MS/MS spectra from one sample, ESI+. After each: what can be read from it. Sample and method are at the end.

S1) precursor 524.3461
STRONG, above 10% of base peak: m/z 70.0661 [C4H8N+], 72.0817 [C4H10N+], 86.0973 [C5H12N+], 116.0713 [C5H10NO2+], 169.1341 [C9H17N2O+], 185.1654 [C10H21N2O+], 197.1291 [C10H17N2O2+], 213.1604 [C11H21N2O2+], 310.2136 [C16H28N3O3+], 312.1927 [C15H26N3O4+]
WEAK, below 10%: m/z 110.0719, 120.0814, 183.1501, 211.1449, 215.1401, 229.1553 [C11H21N2O3+], 381.2863, 409.2834 [C21H37N4O4+ (C5H9NO2 lost)]
Result: [M+H]+ of C26H45N5O6; a weak lead is CC(C)CC(NC(=O)C(N)C(C)C)C(=O)N1CCCC1C(=O)NC(C(=O)N1CCCC1C(=O)O)C(C)C or something close to it. Class: Polypeptides. Eluted at 4.8 min.
Possible structures for C26H45N5O6 [M+H]+ (probability): 61% CC(C)CC(NC(=O)C(N)C(C)C)C(=O)N1CCCC1C(=O)NC(C(=O)N1CCCC1C(=O)O)C(C)C | 3% CCC(C)C(NC(=O)C(N)C(C)C)C(=O)N1CCCC1C(=O)NC(C(=O)N1CCCC1C(=O)O)C(C)C (in silico) | 36% none of these

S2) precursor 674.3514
STRONG, above 10% of base peak: m/z 70.0661 [C4H8N+], 120.0814 [C8H10N+], 217.1344 [C13H17N2O+], 226.1195 [C10H16N3O3+]
WEAK, below 10%: m/z 72.0817 [C4H10N+], 84.0453, 84.0816, 86.0973 [C5H12N+], 98.0608 [C5H8NO+], 101.0717, 115.0873 [C5H11N2O+], 126.0556, 171.0771, 187.1086, 198.1245, 244.1299, 245.1293 [C14H17N2O2+], 430.2313
Result: [M+H]+ of C32H47N7O9; a weak lead is CC(C)C(NC(=O)C(CO)NC(=O)C(CCC(N)=O)NC(=O)C1CCCN1C(=O)C1CCCN1C(=O)C(N)Cc1ccccc1)C(=O)O or something close to it. Eluted at 4.7 min.
Possible structures for C32H47N7O9 [M+H]+ (probability): 70% CC(C)C(NC(=O)C(CO)NC(=O)C(CCC(N)=O)NC(=O)C1CCCN1C(=O)C1CCCN1C(=O)C(N)Cc1ccccc1)C(=O)O | 30% none of these

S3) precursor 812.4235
STRONG, above 10% of base peak: m/z 70.0660 [C4H8N+], 86.0973 [C5H12N+], 183.1498 [C10H19N2O+], 211.1450 [C11H19N2O2+], 212.1037 [C9H14N3O3+], 286.1767
WEAK, below 10%: m/z 72.0817 [C4H10N+], 84.0452 [C4H6NO+], 86.0609 [C4H8NO+], 120.0815 [C8H10N+], 155.0819 [C7H11N2O2+], 167.0820 [C8H11N2O2+], 171.0768 [C7H11N2O3+], 184.1085 [C8H14N3O2+], 195.0775 [C9H11N2O3+], 214.1559 [C10H20N3O2+], 230.1139 [C9H16N3O4+], 497.2725
Result: Ion formula probably C35H58N9O13+. A better scan would help confirm this. Eluted at 4.8 min.

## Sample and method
Source: Akkermansia muciniphila
MS platform: Q Exactive
Treatment: no chemical mixture (control)
Strain: ATCC BAA-835
Extract: methanol-water 4:1
Time: 24 h
Method: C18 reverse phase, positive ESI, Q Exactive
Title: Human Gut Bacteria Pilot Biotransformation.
Keywords: biotransformation, hamburger
